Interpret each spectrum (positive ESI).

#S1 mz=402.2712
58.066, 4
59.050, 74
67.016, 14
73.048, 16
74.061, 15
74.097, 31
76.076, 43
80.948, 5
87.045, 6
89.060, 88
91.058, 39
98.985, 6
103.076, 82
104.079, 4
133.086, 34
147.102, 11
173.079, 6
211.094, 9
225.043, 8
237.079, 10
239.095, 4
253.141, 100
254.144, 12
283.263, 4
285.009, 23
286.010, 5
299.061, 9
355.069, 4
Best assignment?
Fragments with one fitting formula: 103.076 C5H11O2+, 89.060 C4H9O2+, 87.045 C4H7O2+, 76.076 C3H10NO+, 74.097 C4H12N+, 74.061 C3H8NO+, 59.050 C3H7O+. No confident formula. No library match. Eluted at 62 s.

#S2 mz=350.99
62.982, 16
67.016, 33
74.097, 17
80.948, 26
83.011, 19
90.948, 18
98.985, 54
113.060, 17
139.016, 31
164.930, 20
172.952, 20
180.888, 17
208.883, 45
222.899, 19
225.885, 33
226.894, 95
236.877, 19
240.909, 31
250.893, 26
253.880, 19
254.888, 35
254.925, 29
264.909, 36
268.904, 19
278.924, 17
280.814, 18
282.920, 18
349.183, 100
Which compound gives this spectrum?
Reads as inorganic or metal-containing ion. Confidence 0.80. Eluted at 63 s.

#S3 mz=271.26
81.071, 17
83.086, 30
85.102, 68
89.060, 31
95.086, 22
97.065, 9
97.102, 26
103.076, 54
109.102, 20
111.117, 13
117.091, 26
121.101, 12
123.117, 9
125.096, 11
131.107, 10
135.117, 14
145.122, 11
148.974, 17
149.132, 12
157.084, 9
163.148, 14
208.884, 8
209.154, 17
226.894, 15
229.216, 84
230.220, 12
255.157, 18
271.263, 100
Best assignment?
No confident formula. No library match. Eluted at 63 s.

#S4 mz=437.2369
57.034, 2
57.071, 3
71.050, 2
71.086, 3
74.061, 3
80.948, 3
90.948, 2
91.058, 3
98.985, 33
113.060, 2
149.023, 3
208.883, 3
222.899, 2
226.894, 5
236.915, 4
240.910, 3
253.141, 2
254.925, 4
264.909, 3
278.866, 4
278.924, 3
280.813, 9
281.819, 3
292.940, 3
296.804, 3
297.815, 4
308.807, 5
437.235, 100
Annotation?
Fragments with one fitting formula: 113.060 C6H9O2+, 74.061 C3H8NO+, 71.086 C5H11+, 71.050 C4H7O+, 57.071 C4H9+. No confident formula. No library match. Eluted at 64 s.

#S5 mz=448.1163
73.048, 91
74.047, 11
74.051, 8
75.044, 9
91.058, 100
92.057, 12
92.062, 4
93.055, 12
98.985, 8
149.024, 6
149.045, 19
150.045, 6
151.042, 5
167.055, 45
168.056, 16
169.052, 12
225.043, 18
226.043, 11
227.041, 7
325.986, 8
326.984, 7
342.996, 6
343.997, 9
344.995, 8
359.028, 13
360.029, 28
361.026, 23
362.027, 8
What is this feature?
Fragments with one fitting formula: 169.052 C9H5N4+, 149.045 C5H9O5+, 93.055 C3H9O3+, 75.044 C3H7O2+. No confident formula. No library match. Eluted at 65 s.

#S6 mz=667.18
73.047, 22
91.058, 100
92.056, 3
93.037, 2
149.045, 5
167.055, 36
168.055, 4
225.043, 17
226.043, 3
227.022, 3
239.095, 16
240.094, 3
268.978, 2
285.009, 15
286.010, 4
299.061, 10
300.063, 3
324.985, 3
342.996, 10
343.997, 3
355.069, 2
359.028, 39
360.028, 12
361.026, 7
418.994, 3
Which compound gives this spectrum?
Reads as siloxane background ion. Confidence 0.95. Eluted at 65 s.

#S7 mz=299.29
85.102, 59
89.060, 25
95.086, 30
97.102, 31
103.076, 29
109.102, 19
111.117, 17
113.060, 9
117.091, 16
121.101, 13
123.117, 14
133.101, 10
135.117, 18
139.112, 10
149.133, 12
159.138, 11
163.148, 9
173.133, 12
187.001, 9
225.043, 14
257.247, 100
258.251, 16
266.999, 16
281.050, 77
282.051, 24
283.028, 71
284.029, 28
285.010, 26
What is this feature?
Fragments with one fitting formula: 97.102 C7H13+, 95.086 C7H11+, 89.060 C4H9O2+, 85.102 C6H13+. No confident formula. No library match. Eluted at 67 s.

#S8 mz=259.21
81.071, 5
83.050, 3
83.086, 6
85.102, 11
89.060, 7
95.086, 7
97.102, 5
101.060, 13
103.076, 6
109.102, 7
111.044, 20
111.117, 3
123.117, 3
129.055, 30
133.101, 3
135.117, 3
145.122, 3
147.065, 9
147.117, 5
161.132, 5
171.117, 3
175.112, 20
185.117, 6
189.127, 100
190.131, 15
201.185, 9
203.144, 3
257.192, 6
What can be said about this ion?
Fragments with one fitting formula: 85.102 C6H13+, 83.086 C6H11+. No confident formula. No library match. Eluted at 67 s.

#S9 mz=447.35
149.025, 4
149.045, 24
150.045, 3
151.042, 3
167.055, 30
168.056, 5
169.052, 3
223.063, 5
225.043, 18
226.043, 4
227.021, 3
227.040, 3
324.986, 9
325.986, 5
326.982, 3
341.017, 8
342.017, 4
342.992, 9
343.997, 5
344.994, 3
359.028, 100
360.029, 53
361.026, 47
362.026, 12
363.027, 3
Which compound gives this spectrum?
Reads as siloxane background ion. Confidence 0.95. Eluted at 67 s.

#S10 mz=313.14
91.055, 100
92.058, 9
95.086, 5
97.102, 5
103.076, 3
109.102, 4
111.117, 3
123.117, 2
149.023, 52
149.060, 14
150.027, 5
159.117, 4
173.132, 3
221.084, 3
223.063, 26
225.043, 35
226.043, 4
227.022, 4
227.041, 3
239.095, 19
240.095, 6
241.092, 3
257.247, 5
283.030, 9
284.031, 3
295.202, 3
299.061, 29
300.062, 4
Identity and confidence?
Fragments with one fitting formula: 97.102 C7H13+, 91.055 C7H7+. No confident formula. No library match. Eluted at 67 s.

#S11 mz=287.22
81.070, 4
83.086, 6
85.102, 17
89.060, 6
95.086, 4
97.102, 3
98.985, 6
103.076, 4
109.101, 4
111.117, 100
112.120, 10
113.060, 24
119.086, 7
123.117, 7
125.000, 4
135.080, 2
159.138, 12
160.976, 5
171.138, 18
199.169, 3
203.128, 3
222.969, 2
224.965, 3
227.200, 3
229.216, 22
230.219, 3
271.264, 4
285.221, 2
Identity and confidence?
Fragments with one fitting formula: 123.117 C9H15+, 113.060 C6H9O2+, 111.117 C8H15+, 85.102 C6H13+, 83.086 C6H11+. No confident formula. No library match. Eluted at 67 s.

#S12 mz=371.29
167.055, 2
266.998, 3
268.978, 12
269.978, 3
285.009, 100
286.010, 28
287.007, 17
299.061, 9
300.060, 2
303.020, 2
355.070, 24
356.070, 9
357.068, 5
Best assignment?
Reads as siloxane background ion. Confidence 0.95. Eluted at 68 s.

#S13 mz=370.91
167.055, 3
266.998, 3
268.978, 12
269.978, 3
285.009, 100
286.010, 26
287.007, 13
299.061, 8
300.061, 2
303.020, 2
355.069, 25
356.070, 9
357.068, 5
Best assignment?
Reads as siloxane background ion. Confidence 0.95. Eluted at 68 s.

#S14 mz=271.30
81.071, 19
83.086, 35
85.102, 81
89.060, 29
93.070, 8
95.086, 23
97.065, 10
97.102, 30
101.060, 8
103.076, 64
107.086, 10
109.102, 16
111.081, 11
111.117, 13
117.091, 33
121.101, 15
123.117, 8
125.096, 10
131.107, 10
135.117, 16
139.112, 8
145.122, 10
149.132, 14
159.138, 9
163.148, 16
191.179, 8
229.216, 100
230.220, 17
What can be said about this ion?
Fragments with one fitting formula: 85.102 C6H13+. No confident formula. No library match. Eluted at 68 s.

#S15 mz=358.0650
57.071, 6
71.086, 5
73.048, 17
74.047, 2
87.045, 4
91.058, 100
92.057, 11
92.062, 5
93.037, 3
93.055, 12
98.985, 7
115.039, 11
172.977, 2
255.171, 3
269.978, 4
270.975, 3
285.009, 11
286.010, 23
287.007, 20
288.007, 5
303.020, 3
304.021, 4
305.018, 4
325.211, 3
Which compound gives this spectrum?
Fragments with one fitting formula: 115.039 C5H7O3+, 93.055 C3H9O3+, 71.086 C5H11+, 57.071 C4H9+. No confident formula. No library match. Eluted at 68 s.

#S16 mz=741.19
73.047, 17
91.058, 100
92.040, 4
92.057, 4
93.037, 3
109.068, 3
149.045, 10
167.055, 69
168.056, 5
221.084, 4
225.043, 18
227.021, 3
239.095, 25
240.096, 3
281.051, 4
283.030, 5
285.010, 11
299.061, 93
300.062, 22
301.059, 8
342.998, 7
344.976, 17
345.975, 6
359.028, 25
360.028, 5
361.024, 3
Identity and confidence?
Reads as siloxane background ion. Confidence 0.95. Eluted at 69 s.

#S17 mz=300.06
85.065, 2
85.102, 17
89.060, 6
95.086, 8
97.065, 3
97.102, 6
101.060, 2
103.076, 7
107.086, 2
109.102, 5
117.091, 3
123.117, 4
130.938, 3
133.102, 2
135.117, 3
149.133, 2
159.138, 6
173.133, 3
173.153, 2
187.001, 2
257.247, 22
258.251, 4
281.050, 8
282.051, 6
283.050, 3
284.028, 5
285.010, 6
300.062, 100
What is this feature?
Fragments with one fitting formula: 97.102 C7H13+, 97.065 C6H9O+, 95.086 C7H11+, 89.060 C4H9O2+, 85.102 C6H13+, 85.065 C5H9O+. No confident formula. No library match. Eluted at 70 s.

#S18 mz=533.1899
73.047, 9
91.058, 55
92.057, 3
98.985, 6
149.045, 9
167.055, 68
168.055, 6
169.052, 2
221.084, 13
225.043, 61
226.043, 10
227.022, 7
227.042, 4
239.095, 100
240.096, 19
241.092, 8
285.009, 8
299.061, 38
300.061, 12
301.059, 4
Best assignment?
Reads as siloxane background ion. Confidence 0.95. Eluted at 70 s.

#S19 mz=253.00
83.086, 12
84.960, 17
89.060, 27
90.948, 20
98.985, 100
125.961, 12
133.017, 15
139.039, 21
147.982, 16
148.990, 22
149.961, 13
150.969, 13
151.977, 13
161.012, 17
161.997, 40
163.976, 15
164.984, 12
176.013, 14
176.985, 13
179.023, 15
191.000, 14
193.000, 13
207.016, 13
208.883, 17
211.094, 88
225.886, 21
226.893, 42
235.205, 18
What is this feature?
No confident formula. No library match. Eluted at 70 s.

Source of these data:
Sample origin: Theonella swinhoei
Acquired on: Q Exactive
Preparation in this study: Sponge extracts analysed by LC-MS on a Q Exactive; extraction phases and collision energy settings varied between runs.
Dataset: Theonella swinhoei (white chemotype)
